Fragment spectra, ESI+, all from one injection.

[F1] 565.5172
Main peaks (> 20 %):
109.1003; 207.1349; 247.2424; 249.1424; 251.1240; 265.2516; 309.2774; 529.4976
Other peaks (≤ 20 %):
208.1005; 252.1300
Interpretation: Ion formula C36H69O4+; adduct and structure open. Much of the strong signal is not assigned to this ion. Eluted at 9.0 min.

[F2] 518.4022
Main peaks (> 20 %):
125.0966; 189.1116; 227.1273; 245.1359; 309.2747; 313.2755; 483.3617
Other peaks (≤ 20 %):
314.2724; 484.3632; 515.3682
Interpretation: Best ion formula, uncertain: C28H56NO7+. This scan alone may not settle the call. Eluted at 9.1 min.
Peak assignments: 125.0966 C8H13O+; 189.1116 C9H17O4+; 227.1273 C12H19O4+; 484.3632 C27H50NO6+

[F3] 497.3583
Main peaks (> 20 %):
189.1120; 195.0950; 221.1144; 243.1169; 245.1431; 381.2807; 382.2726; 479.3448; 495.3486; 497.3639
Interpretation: Unassigned. Eluted at 9.1 min.

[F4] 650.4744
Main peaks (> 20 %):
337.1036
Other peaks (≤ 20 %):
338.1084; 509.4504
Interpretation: Best ion formula, uncertain: C34H69NO8P+. This scan alone may not settle the call. Eluted at 9.1 min.
Peak assignments: 337.1036 C13H22O8P+

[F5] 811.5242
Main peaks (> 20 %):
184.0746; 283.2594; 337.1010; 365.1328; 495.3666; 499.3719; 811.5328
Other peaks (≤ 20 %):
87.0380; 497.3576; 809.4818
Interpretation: No confident match or formula. Eluted at 9.1 min.

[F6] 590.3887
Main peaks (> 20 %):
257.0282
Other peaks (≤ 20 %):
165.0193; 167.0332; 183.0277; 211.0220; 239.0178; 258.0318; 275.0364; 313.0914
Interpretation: Best ion formula, uncertain: C30H56NO10+. Eluted at 9.2 min.
Peak assignments: 167.0332 C8H7O4+; 183.0277 C8H7O5+; 211.0220 C9H7O6+; 239.0178 C10H7O7+; 257.0282 C10H9O8+; 313.0914 C14H17O8+

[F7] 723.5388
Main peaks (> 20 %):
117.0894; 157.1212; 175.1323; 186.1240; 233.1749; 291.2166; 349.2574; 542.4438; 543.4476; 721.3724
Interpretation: Best ion formula, uncertain: C42H75O9+. This ion alone may not settle the call. Eluted at 9.2 min.
Peak assignments: 157.1212 C9H17O2+; 175.1323 C9H19O3+; 233.1749 C12H25O4+; 291.2166 C15H31O5+; 349.2574 C18H37O6+; 542.4438 C39H58O+•

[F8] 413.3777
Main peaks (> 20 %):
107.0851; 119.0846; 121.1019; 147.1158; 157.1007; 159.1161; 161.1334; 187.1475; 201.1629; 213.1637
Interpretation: Best ion formula, uncertain: C29H49O+. Class: Steroids and steroid derivatives. Eluted at 9.2 min.
Peak assignments: 107.0851 C8H11+; 119.0846 C9H11+; 147.1158 C11H15+; 157.1007 C12H13+; 159.1161 C12H15+; 187.1475 C14H19+; 201.1629 C15H21+; 213.1637 C16H21+

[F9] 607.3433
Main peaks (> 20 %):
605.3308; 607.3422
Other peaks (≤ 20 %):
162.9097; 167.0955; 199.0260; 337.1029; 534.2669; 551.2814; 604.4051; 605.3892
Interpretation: Mass differences fit C4H8 to 551.2814. Eluted at 9.2 min.

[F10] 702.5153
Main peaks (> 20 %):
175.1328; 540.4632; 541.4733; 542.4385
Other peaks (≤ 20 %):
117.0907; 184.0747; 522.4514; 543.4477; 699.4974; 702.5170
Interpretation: Mass differences fit C6H10O5 to 540.4632, C6H12O6 to 522.4514. Low-mass fragments fit 117.0907 C6H13O2+. Eluted at 9.2 min.

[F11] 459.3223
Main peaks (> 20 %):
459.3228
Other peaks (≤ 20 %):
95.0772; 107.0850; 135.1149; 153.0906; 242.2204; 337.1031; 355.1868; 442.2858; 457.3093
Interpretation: Best ion formula, uncertain: C27H43N2O4+. This scan alone may not settle the call. Eluted at 9.4 min.

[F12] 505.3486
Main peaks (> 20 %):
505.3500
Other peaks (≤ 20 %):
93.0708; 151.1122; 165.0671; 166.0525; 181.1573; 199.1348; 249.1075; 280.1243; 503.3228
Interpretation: Best ion formula, uncertain: C28H50NaO6+. This scan alone may not settle the call. Eluted at 9.4 min.

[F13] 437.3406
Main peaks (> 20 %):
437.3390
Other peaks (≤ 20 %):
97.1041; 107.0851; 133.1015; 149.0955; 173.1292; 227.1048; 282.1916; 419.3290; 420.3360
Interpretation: Best ion formula, uncertain: C30H45O2+. Eluted at 9.4 min.

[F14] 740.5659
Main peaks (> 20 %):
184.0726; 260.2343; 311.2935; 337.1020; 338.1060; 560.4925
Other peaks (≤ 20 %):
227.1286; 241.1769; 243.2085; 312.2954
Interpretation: Best ion formula, uncertain: C42H78NO9+. This scan alone may not settle the call. Eluted at 9.4 min.
Peak assignments: 184.0726 C9H12O4+•; 311.2935 C20H39O2+; 560.4925 C40H64O+•

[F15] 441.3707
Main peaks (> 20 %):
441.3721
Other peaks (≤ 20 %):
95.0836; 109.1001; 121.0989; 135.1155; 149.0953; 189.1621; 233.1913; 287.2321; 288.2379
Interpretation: Ion formula C30H49O2+; adduct and structure open. Eluted at 9.4 min.

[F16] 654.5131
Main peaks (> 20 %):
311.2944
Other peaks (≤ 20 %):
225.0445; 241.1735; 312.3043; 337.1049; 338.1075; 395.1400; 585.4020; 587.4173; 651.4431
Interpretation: Ion C34H72NO10+, likely [M+NH4]+ of C34H68O10; structure open. Eluted at 9.5 min.
Peak assignments: 311.2944 C20H39O2+
Candidates for C34H68O10 [M+NH4]+, with the chance of each: CCCCCCCCCCCCCCCCCC(=O)OCCOCCOCCOCCOCCOCCOCCOCCO: 38%; CC(C)CCCCCCCCCCCCCCC(=O)OCCOCCOCCOCCOCCOCCOCCOCCO: 5%; something else: 57%

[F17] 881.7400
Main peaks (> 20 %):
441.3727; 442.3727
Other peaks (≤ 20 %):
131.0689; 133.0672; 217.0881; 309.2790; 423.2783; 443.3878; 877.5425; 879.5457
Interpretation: Best ion formula, uncertain: C60H97O4+. This scan alone may not settle the call. Eluted at 9.5 min.
Peak assignments: 131.0689 C6H11O3+; 309.2790 C20H37O2+; 441.3727 C30H49O2+; 443.3878 C30H51O2+

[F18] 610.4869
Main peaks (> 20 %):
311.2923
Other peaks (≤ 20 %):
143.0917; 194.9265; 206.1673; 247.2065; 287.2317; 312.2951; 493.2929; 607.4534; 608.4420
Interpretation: Tentatively CCCCCCCCCCCCCCCCCC(=O)OCCOCCOCCOCCOCCOCCOCCO or a related isomer (C32H64O9, [M+NH4]+). This scan alone may not settle the call. Eluted at 9.5 min.
Peak assignments: 311.2923 C20H39O2+
Candidates for C32H64O9 [M+NH4]+, with the chance of each: CCCCCCCCCCCCCCCCCC(=O)OCCOCCOCCOCCOCCOCCOCCO: 53%; something else: 47%

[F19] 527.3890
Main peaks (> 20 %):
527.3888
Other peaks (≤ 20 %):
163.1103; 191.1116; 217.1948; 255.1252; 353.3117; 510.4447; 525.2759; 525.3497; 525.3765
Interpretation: Best ion formula, uncertain: C28H56NaO7+. This ion alone may not settle the call. Eluted at 9.6 min.

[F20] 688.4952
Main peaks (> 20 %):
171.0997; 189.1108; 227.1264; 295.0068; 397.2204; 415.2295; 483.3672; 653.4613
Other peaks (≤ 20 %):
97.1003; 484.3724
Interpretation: Best ion formula, uncertain: C37H70NO10+. Eluted at 9.6 min.
Peak assignments: 97.1003 C7H13+; 189.1108 C9H17O4+; 227.1264 C12H19O4+; 415.2295 C21H35O8+; 483.3672 C28H51O6+; 653.4613 C37H65O9+

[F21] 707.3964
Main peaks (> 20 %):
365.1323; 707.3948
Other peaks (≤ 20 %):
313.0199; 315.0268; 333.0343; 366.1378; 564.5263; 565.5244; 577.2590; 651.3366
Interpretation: Mass differences fit C4H8 to 651.3366. Candidate ion formulas, none certain: C31H64O15P+ 0.74. Top candidate: [M+H]+ of C31H63O15P. Assuming C31H64O15P+: main product ions: 651.3366 C27H56O15P+, 577.2590 C23H46O14P+. Eluted at 9.6 min.

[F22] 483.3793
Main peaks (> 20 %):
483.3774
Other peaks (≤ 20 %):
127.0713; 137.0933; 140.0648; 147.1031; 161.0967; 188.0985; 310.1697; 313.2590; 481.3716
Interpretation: Best ion formula, uncertain: C30H52NaO3+. This scan alone may not settle the call. Eluted at 9.6 min.

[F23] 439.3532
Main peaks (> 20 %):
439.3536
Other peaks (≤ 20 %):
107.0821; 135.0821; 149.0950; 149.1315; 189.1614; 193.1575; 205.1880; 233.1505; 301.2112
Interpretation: Ion formula C30H47O2+; adduct and structure open. This scan alone may not settle the call. Eluted at 9.6 min.

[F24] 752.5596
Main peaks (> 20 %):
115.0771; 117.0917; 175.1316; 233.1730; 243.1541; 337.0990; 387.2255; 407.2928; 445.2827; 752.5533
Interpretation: Best ion formula, uncertain: C43H79NO7P+. This scan alone may not settle the call. Eluted at 9.6 min.

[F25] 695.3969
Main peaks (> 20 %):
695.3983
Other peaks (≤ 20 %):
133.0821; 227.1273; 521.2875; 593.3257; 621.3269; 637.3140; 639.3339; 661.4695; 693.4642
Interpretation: Mass differences fit C4H8 to 639.3339. Eluted at 9.6 min.

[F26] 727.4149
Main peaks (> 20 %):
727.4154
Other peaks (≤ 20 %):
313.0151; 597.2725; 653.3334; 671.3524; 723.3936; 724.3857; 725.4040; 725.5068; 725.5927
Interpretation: Mass differences fit C4H8 to 671.3524. Eluted at 9.6 min.

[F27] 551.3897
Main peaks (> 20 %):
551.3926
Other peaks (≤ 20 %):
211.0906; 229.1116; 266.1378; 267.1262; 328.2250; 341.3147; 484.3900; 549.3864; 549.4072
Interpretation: Best ion formula, uncertain: C30H56NaO7+. This ion alone may not settle the call. Eluted at 9.7 min.

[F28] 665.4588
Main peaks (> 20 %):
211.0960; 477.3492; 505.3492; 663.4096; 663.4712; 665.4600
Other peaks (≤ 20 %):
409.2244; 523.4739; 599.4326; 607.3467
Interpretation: Best ion formula, uncertain: C36H66NaO9+. The call may need more than this one scan. Eluted at 9.7 min.

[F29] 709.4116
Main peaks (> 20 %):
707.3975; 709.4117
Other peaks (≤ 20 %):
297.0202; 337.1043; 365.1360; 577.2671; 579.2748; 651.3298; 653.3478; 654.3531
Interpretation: Mass differences fit C4H8 to 653.3478. Candidate ion formulas, none certain: C31H66O15P+ 0.15; C36H62NaO12+ 0.09. Eluted at 9.7 min.

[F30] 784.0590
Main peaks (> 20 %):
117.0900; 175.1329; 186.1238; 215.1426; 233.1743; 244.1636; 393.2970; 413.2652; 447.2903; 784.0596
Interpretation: Unknown. Eluted at 9.7 min.

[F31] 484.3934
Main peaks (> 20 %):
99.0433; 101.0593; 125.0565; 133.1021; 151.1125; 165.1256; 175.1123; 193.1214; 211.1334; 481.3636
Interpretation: Unassigned. Eluted at 9.8 min.

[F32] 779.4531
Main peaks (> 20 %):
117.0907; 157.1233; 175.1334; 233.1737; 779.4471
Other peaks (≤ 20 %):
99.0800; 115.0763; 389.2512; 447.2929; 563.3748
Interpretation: Low-mass fragments fit 117.0907 C6H13O2+. Eluted at 9.8 min.

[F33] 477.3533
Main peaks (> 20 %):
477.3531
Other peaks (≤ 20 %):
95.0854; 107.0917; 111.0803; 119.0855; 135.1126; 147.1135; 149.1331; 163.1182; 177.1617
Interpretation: Best ion formula, uncertain: C29H49O5+. This scan alone may not settle the call. Eluted at 9.8 min.

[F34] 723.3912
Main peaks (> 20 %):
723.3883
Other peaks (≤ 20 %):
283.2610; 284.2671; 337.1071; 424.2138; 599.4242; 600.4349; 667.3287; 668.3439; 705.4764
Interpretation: Mass differences fit C4H8 to 667.3287. Eluted at 9.8 min.

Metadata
Organism: Homo sapiens
Instrument: maXis
Study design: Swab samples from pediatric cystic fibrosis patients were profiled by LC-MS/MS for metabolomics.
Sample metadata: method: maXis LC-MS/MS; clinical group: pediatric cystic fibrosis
Study: Pediatric CF samples
Accession: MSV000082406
